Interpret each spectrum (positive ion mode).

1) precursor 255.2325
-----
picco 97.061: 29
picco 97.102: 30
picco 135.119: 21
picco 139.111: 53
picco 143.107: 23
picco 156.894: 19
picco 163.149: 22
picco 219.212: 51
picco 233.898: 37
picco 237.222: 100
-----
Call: Composition C16H31O2+; not identified further. Some main peaks are unassigned, so the spectrum may be mixed. RT 6.3 min.

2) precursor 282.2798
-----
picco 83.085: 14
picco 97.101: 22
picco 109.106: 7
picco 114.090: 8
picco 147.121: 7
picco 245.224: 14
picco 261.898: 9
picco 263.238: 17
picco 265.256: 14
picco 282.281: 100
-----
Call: Composition C18H36NO+; not identified further. RT 6.8 min.

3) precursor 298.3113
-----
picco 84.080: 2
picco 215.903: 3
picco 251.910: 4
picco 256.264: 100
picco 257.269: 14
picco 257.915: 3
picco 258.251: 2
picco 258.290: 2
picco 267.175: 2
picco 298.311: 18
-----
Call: Losses from the precursor: C3H6 to 256.264. Candidate ion formulas, none certain: C19H40NO+ (score 0.53, explains 33%). The first would be C19H39NO as [M+H]+. RT 8.0 min.

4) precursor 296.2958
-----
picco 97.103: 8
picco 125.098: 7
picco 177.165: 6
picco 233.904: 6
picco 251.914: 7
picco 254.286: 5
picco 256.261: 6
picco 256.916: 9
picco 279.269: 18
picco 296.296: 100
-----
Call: Ion formula probably C19H38NO+. RT 7.1 min.

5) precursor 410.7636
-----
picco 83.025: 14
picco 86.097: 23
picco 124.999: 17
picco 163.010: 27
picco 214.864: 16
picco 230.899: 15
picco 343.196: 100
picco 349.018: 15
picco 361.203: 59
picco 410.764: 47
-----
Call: No confident match or formula. RT 7.9 min.

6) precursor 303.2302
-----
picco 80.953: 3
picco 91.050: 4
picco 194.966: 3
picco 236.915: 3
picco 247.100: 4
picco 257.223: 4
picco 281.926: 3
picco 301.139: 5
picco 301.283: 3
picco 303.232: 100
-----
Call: Composition C18H32NaO2+; not identified further. Another ion of the same compound would help confirm this. RT 6.8 min.

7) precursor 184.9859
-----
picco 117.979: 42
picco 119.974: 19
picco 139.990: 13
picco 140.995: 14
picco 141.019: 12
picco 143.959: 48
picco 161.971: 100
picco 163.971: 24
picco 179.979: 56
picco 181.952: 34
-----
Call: Likely inorganic or metal-containing ion. Confidence 0.80. RT 8.3 min.

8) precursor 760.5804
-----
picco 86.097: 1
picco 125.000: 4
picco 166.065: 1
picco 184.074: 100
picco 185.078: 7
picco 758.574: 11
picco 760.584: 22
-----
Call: Likely formula C42H82NO8P ([M+H]+, ion C42H83NO8P+). Likely class: Glycerophospholipids. This scan alone may not settle the call. Confidence 0.78. RT 8.9 min.
Fragment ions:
760.584 = C42H83NO8P+ (precursor)
184.074 = C5H15NO4P+

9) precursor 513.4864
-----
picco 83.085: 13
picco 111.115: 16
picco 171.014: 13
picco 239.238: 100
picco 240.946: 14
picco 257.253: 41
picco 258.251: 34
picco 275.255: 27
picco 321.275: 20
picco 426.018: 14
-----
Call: Ion formula probably C32H65O4+. This scan alone may not settle the call. Some main peaks are unassigned, so the spectrum may be mixed. RT 7.4 min.

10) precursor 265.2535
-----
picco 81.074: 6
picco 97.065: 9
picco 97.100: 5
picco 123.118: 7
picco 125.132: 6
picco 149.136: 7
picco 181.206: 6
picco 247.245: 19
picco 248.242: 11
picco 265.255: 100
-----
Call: Composition C18H33O+; not identified further. RT 6.5 min.

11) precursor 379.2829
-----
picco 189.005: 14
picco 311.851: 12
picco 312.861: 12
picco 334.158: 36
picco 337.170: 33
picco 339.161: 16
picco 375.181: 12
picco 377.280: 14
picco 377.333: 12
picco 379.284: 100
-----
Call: Ion formula probably C21H40NaO4+. Another ion of the same compound would help confirm this. Some main peaks are unassigned, so the spectrum may be mixed. RT 6.8 min.

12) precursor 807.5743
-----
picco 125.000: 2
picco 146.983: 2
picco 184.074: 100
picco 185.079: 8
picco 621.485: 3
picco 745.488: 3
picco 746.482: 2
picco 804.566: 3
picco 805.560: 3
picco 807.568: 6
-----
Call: Likely the lipid PC 38:6 (C46H80NO8P, [M+H]+). The selected precursor is its M+1 isotope peak. Confidence 0.81. RT 8.2 min.

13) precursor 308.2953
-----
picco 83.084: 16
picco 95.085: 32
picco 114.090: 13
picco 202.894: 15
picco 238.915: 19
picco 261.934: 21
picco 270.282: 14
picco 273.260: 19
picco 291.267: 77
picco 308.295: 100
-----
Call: A weak lead: FA 20:2 amide, C20H37NO, [M+H]+. Confidence 0.58. RT 6.9 min.
Fragment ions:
308.295 = C20H38NO+ (precursor)
291.267 = C20H35O+ (NH3 lost)
273.260 = C20H33+ (H2O + NH3 lost)
270.282 = C17H36NO+ (C3H2 lost)
114.090 = C6H12NO+
95.085 = C7H11+

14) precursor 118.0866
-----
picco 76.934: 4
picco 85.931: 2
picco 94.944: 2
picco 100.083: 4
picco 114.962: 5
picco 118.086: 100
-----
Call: Composition C5H12NO2+; not identified further. RT 6.9 min.

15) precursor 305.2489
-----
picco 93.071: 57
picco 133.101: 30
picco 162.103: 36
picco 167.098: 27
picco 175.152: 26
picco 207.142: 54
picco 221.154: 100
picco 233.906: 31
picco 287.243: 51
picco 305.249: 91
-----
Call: Composition C20H33O2+; not identified further. RT 6.6 min.

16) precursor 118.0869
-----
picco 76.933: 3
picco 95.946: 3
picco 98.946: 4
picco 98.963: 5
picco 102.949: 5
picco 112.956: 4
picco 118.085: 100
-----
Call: Ion formula probably C5H12NO2+. RT 8.5 min.

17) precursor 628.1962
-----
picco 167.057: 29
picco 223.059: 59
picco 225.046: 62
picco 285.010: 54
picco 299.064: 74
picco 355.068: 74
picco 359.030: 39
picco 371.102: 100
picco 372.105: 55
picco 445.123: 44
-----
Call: Likely siloxane background ion. Confidence 0.95. RT 8.9 min.

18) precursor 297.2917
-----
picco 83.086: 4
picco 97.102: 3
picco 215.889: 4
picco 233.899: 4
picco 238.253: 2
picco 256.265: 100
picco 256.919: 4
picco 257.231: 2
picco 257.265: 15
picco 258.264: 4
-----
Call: Ion formula probably C18H37N2O+. This scan alone may not settle the call. Confidence 0.69. RT 8.0 min.
Fragment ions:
256.265 = C16H34NO+ (C2H3N lost)
83.086 = C6H11+

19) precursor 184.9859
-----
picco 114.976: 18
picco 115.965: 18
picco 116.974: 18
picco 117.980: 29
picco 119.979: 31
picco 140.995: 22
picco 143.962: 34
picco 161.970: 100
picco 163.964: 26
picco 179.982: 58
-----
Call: Likely inorganic or metal-containing ion. This scan alone may not settle the call. Confidence 0.78. RT 7.7 min.

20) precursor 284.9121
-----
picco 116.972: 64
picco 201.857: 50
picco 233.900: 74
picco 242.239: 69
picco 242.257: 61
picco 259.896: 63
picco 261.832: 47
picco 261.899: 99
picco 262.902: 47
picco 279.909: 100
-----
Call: Unknown. RT 7.2 min.

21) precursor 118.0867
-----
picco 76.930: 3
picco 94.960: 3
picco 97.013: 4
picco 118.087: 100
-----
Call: Ion formula probably C5H12NO2+. RT 7.9 min.

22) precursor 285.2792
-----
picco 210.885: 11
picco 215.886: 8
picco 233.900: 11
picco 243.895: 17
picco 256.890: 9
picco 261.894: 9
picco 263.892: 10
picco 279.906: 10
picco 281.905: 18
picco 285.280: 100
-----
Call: Ion formula probably C18H37O2+. RT 8.7 min.

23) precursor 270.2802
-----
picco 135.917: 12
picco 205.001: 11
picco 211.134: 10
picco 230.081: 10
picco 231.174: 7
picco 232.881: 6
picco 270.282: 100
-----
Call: Ion formula probably C17H36NO+. This scan alone may not settle the call. RT 8.3 min.

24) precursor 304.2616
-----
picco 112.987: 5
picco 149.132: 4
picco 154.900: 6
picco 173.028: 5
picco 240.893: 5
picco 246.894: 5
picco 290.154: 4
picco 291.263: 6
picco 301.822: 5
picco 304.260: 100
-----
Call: Composition C18H35NNaO+; not identified further. Another ion of the same compound would help confirm this. RT 6.4 min.

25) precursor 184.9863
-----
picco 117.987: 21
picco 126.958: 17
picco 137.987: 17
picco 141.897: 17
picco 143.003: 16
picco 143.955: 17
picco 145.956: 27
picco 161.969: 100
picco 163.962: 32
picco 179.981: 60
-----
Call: Likely inorganic or metal-containing ion. This scan alone may not settle the call. Confidence 0.78. RT 6.1 min.

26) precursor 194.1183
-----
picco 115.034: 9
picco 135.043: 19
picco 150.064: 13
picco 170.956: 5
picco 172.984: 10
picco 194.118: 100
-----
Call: Ion formula probably C11H16NO2+. RT 8.9 min.

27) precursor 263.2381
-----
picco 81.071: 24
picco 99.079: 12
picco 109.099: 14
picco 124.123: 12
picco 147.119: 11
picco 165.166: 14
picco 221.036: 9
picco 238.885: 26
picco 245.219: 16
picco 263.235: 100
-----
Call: Unknown. RT 6.7 min.

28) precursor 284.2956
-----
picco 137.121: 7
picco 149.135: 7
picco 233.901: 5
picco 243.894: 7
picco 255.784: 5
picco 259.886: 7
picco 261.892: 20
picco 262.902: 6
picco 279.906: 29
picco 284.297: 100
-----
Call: Ion formula probably C18H38NO+. RT 7.1 min.

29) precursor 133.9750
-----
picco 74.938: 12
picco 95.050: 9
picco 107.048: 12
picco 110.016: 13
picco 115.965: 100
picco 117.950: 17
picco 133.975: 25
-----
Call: Likely inorganic or metal-containing ion. Confidence 0.80. RT 6.0 min.

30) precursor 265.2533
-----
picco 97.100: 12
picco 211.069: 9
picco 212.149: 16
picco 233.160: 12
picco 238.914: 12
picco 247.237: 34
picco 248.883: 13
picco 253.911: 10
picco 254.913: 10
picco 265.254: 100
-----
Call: Ion formula probably C18H33O+. Another ion of the same compound would help confirm this. RT 7.7 min.

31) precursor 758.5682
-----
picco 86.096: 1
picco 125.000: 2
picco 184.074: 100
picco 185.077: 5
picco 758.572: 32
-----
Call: A weak lead: PC 34:2, C42H80NO8P, [M+H]+. Confidence 0.54. RT 9.0 min.
Fragment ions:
758.572 = C42H81NO8P+ (precursor)
184.074 = C5H15NO4P+

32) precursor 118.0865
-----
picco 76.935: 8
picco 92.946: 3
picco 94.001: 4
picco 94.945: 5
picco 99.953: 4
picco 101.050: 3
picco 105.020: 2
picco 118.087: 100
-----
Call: Ion formula probably C5H12NO2+. RT 6.3 min.

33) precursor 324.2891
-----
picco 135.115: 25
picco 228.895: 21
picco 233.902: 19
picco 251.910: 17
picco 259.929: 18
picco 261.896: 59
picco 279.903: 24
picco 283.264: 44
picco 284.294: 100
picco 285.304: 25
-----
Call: Ion formula probably C20H38NO2+. Some main peaks are unassigned, so the spectrum may be mixed. RT 7.7 min.

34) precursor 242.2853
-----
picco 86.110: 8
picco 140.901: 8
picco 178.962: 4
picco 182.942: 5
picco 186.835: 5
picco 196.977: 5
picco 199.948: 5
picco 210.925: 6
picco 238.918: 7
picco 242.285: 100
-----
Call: Ion formula probably C16H36N+. RT 6.9 min.

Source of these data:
Organism or sample type: Mus musculus
Instrument: Bruker impact HD (Q-TOF)
Time: embryonic day 17.5
Material: serum
Dataset: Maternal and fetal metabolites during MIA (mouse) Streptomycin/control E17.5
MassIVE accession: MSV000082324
